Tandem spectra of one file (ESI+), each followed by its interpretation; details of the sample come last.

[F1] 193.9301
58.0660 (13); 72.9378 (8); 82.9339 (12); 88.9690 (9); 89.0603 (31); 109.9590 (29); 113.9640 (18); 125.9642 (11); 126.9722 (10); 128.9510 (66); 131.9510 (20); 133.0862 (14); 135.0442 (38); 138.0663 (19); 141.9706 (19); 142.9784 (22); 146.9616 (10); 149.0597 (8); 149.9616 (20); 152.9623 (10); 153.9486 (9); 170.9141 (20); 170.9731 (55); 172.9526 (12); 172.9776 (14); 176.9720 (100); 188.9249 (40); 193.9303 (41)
Likely inorganic or metal-containing ion. (p = 0.80). It comes off at 1.4 min.

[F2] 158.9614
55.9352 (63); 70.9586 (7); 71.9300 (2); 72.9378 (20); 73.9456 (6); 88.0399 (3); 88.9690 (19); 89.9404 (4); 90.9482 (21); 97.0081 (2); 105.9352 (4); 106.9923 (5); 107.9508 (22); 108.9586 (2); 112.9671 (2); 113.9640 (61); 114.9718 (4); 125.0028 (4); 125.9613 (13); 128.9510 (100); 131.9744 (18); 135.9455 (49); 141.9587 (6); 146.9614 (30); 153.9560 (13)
Likely inorganic or metal-containing ion. (p = 0.80). It comes off at 1.3 min.

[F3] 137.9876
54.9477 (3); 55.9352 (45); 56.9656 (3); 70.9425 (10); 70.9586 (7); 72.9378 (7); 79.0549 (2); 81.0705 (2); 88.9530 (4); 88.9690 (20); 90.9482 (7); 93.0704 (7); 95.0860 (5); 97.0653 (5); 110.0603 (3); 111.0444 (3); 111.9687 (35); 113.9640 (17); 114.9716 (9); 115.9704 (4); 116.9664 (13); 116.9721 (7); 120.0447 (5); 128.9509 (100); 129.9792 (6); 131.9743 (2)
Likely inorganic or metal-containing ion. (p = 0.80). It comes off at 1.3 min.

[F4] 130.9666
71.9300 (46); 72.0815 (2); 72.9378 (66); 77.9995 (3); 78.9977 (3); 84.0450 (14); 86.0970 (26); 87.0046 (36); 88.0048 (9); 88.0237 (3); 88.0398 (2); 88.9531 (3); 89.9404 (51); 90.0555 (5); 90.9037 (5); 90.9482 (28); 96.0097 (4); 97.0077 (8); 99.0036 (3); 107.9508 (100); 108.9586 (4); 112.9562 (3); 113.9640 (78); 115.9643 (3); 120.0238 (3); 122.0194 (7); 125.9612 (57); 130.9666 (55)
Likely iron adduct ion: FeC2H5NO2+. (p = 0.97). It comes off at 1.3 min.

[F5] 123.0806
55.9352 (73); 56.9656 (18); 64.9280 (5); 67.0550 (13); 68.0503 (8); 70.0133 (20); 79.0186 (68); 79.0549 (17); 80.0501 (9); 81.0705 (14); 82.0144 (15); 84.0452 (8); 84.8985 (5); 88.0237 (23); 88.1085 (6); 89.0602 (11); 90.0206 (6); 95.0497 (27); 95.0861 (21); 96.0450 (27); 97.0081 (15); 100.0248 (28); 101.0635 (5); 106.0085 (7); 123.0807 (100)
Likely formula C8H10O ([M+H]+, ion C8H11O+). It comes off at 1.3 min.

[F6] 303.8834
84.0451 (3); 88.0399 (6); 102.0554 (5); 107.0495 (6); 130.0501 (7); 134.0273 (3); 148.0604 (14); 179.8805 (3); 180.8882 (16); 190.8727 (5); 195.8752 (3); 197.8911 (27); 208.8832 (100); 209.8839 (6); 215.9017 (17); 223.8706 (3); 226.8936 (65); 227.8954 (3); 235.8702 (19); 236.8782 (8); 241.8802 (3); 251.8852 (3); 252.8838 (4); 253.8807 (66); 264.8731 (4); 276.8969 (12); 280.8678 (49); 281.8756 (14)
Likely inorganic or metal-containing ion. (p = 0.80). It comes off at 1.4 min.

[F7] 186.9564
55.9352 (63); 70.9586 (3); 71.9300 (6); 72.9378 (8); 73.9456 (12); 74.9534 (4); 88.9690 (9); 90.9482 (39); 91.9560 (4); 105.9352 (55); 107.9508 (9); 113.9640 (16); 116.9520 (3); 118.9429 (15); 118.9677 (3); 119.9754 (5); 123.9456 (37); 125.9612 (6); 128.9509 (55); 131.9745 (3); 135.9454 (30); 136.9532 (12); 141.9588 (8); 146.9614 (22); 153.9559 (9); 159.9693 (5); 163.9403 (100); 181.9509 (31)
Likely inorganic or metal-containing ion. (p = 0.80). It comes off at 1.4 min.

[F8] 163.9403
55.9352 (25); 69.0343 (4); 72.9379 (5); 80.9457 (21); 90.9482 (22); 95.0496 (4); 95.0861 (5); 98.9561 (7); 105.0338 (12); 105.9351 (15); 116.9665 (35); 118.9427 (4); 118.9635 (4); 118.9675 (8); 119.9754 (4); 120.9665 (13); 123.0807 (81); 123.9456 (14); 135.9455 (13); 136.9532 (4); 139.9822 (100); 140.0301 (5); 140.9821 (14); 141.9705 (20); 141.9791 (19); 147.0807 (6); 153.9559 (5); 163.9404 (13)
Likely inorganic or metal-containing ion. (p = 0.80). It comes off at 1.4 min.

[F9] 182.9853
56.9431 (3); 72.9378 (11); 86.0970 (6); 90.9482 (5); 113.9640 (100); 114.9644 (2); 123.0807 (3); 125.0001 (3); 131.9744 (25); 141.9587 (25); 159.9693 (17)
Likely inorganic or metal-containing ion. (p = 0.80). It comes off at 1.4 min.

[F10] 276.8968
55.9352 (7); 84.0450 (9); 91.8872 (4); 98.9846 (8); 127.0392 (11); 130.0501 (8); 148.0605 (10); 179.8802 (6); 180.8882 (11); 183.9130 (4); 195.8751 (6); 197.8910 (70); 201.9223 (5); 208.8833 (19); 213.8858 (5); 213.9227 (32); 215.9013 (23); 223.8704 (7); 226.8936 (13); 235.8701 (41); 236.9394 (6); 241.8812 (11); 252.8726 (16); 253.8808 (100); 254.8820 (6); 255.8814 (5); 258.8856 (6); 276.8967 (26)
Likely inorganic or metal-containing ion. (p = 0.80). It comes off at 1.4 min.

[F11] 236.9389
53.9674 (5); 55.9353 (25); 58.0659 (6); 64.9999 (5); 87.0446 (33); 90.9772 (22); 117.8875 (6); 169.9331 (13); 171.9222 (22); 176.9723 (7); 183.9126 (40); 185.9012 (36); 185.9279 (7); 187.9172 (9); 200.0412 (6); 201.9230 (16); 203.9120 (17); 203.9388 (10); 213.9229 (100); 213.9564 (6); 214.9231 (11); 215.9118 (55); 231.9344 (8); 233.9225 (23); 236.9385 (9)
Likely inorganic or metal-containing ion. (p = 0.80). It comes off at 1.4 min.

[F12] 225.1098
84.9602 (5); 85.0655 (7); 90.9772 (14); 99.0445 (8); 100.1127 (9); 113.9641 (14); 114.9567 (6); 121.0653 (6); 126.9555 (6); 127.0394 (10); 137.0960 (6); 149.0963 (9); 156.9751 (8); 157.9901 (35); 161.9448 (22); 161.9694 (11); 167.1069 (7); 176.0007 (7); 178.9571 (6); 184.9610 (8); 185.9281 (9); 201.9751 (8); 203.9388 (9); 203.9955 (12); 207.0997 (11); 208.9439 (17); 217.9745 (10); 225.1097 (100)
Ion formula C10H18NaO4+; adduct and structure open. A better scan would help confirm this. Much of the strong signal is not assigned to this ion. It comes off at 1.3 min.

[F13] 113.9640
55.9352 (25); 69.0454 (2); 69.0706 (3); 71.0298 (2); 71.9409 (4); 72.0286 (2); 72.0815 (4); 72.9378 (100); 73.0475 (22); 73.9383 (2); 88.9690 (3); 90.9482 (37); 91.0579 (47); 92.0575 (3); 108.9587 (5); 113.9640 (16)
Likely iron adduct ion: FeC2H4NO+. (p = 0.97). It comes off at 1.3 min.

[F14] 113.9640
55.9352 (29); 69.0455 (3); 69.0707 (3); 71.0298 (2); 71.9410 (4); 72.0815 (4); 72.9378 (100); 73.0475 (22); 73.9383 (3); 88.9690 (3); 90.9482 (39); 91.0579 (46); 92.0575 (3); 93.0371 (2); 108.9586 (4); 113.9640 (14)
Likely iron adduct ion: FeC2H4NO+. (p = 0.97). It comes off at 1.5 min.

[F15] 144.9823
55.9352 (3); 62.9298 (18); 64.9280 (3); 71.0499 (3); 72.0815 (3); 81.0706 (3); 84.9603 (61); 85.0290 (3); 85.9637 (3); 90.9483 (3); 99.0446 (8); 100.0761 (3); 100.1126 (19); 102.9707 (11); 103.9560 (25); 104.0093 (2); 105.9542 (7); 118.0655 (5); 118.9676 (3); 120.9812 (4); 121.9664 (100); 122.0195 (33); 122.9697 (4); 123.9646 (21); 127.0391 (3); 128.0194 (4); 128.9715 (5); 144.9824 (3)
Likely inorganic or metal-containing ion. (p = 0.80). It comes off at 1.3 min.

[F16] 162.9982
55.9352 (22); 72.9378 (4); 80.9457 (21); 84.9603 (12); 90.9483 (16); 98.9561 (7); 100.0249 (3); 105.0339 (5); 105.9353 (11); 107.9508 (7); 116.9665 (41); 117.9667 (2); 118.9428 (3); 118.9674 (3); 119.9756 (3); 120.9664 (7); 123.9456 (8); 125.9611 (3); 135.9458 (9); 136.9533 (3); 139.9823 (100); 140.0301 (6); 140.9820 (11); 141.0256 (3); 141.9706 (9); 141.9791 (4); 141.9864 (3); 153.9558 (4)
Likely inorganic or metal-containing ion. (p = 0.80). It comes off at 1.3 min.

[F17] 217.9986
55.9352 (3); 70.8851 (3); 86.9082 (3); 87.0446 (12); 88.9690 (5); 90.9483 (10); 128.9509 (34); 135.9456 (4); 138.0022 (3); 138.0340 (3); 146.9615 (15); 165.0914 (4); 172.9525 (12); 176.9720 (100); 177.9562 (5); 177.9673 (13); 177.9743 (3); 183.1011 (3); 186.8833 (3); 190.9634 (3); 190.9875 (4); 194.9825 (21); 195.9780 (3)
Likely inorganic or metal-containing ion. (p = 0.80). It comes off at 1.4 min.

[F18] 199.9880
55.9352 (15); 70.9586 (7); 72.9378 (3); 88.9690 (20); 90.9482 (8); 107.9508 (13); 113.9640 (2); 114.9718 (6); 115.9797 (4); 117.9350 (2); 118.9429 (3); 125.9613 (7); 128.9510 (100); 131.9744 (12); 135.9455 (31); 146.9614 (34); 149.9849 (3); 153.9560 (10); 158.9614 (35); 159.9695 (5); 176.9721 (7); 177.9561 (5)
Likely inorganic or metal-containing ion. (p = 0.80). It comes off at 1.5 min.

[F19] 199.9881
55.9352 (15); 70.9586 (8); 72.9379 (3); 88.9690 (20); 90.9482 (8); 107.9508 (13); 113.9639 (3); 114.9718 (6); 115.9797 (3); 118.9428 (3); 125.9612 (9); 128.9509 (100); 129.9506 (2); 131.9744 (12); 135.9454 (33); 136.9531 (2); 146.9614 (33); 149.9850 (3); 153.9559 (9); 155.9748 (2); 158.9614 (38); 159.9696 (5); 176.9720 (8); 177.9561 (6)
Likely inorganic or metal-containing ion. (p = 0.80). It comes off at 1.3 min.

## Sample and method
Species: Homo sapiens
MS platform: Q Exactive
Study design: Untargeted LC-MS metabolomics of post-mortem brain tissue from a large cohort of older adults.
Material: brain tissue
Dataset: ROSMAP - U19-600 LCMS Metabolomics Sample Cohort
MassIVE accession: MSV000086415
